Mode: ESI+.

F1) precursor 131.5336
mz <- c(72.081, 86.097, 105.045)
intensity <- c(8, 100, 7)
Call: No confident match or formula. tR 12.0 min.

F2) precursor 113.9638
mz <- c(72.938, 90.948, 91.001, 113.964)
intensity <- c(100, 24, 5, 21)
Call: Reads as iron adduct ion (FeC2H4NO+). Estimated probability 0.97. tR 12.2 min.

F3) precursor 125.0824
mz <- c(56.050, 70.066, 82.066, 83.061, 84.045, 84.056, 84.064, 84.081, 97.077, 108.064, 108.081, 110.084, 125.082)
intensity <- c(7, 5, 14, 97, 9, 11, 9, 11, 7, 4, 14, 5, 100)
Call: Formula candidates: C5H9N4+ (59% of fragment height). Top candidate: [M+H]+ of C5H8N4. Assuming C5H9N4+: peaks explained: 84.056 C3H6N3+, 83.061 C4H7N2+, 70.066 C4H8N+, 56.050 C3H6N+. tR 11.8 min.

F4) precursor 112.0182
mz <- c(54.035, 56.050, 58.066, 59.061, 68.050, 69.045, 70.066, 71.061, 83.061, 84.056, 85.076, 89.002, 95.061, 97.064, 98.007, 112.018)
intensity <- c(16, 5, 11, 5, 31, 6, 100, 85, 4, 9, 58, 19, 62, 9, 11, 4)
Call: No annotation. tR 11.9 min.

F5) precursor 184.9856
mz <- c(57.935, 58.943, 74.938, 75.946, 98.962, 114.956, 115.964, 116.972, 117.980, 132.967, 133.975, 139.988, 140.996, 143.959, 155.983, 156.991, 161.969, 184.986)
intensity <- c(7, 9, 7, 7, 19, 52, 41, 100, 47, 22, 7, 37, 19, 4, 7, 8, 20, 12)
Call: Reads as inorganic or metal-containing ion. Estimated probability 0.80. tR 11.9 min.

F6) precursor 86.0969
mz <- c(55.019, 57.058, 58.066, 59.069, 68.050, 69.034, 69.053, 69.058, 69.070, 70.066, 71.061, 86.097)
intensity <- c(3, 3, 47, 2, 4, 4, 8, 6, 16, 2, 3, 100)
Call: Ion C5H12N+, likely [M+H]+ of C5H11N; structure open. Estimated probability 0.78. tR 12.0 min.
Chance of each structure for C5H11N [M+H]+: pentan-3-imine, CCC(=N)CC 0.06; pentan-2-imine, CCCC(C)=N 0.04; none of these 0.90
Annotated peaks: 58.066: C3H8N+ loss of C2H4; 69.070: C5H9+ loss of NH3; 70.066: C4H8N+ loss of CH4; 86.097: precursor

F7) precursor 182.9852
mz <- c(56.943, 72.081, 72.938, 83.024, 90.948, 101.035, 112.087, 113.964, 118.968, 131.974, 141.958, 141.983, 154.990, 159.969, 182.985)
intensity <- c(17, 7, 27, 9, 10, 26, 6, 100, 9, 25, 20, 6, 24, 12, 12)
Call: Reads as inorganic or metal-containing ion. Estimated probability 0.80. tR 12.0 min.

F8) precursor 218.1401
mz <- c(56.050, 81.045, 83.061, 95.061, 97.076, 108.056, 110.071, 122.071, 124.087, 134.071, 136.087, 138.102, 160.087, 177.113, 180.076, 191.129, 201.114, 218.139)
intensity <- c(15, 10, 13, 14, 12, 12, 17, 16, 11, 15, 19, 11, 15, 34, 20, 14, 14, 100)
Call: Composition C11H16N5+; not identified further. This scan alone may not settle the call. Estimated probability 0.93. tR 11.9 min.
Annotated peaks: 56.050: C3H6N+; 81.045: C4H5N2+; 83.061: C4H7N2+; 95.061: C5H7N2+; 97.076: C5H9N2+; 108.056: C5H6N3+; 110.071: C5H8N3+; 122.071: C6H8N3+ loss of C5H8N2; 124.087: C6H10N3+ loss of C5H6N2; 134.071: C7H8N3+ loss of C4H8N2; 136.087: C7H10N3+ loss of C4H6N2; 138.102: C7H12N3+ loss of C4H4N2; 160.087: C9H10N3+ loss of C2H6N2; 191.129: C10H15N4+ loss of HCN; 201.114: C11H13N4+ loss of NH3; 218.139: precursor

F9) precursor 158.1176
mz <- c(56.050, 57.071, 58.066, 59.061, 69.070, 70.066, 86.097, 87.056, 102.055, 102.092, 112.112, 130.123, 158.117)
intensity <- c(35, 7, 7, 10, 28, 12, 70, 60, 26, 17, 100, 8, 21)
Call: Ion C8H16NO2+, likely [M+H]+ of C8H15NO2; structure open. Estimated probability 0.86. tR 11.9 min.
Chance of each structure for C8H15NO2 [M+H]+: 2-(ethenylamino)-4-methylpentanoic acid, C=CNC(CC(C)C)C(=O)O 0.13; 2-methyl-4-(2-methylpropyl)-1,3-oxazolidin-5-one, CC(C)CC1NC(C)OC1=O 0.04; none of these 0.83
Annotated peaks: 56.050: C3H6N+; 57.071: C4H9+; 58.066: C3H8N+; 69.070: C5H9+ loss of C3H7NO2; 70.066: C4H8N+ loss of C4H8O2; 86.097: C5H12N+ loss of C3H4O2; 102.055: C4H8NO2+ loss of C4H8; 102.092: C5H12NO+ loss of C3H4O; 112.112: C7H14N+ loss of CH2O2; 130.123: C7H16NO+ loss of CO; 158.117: precursor

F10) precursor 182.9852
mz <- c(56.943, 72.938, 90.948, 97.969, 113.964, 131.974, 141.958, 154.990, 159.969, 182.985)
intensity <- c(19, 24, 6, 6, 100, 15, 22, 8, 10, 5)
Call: Reads as inorganic or metal-containing ion. Estimated probability 0.80. tR 12.2 min.

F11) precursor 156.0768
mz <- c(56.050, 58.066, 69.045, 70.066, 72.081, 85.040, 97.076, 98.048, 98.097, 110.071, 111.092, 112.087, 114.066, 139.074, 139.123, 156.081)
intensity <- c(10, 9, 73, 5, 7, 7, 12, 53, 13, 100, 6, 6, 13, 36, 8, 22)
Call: [M+H]+ of C6H9N3O2, probably histidine, NC(Cc1c[nH]cn1)C(=O)O. Estimated probability 0.76. tR 11.8 min.
Chance of each structure for C6H9N3O2 [M+H]+: histidine, NC(Cc1c[nH]cn1)C(=O)O 0.76; none of these 0.24
Annotated peaks: 56.050: C3H6N+; 58.066: C3H8N+ loss of C3H2N2O2; 69.045: C3H5N2+ loss of C3H5NO2; 70.066: C4H8N+ loss of C2H2N2O2; 72.081: C4H10N+ loss of C2N2O2; 85.040: C3H5N2O+ loss of C3H5NO; 97.076: C5H9N2+ loss of CHNO2; 110.071: C5H8N3+ histidine immonium; 112.087: C5H10N3+ loss of CO2; 114.066: C4H8N3O+ loss of C2H2O; 139.074: C6H9N3O+•

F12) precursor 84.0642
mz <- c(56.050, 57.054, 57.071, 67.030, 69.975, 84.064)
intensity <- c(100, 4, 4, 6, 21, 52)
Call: No annotation. tR 12.2 min.

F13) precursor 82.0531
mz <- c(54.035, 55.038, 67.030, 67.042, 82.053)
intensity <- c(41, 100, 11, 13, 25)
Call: Small ions: 67.030 C3H3N2+, 54.035 C3H4N+. tR 11.8 min.

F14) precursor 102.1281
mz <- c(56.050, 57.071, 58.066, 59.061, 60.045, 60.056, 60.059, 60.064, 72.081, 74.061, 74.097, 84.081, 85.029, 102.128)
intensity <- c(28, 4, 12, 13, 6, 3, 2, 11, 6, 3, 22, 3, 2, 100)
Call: Composition C6H16N+; not identified further. tR 11.9 min.

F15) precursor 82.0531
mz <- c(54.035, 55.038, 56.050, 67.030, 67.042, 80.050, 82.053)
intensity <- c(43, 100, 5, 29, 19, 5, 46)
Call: Small ions: 67.030 C3H3N2+, 54.035 C3H4N+. tR 12.0 min.

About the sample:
Instrument: Q Exactive Plus
This injection: state: OK; extract: methanol/dichloromethane/ethyl acetate/acetonitrile 1:1:1:1; material: backyard soil; method: C18 reverse phase, positive mode, Q Exactive Plus; setting: city: Binger
Dataset: Universtiy of Oklahoma USA soils 2019
Accession: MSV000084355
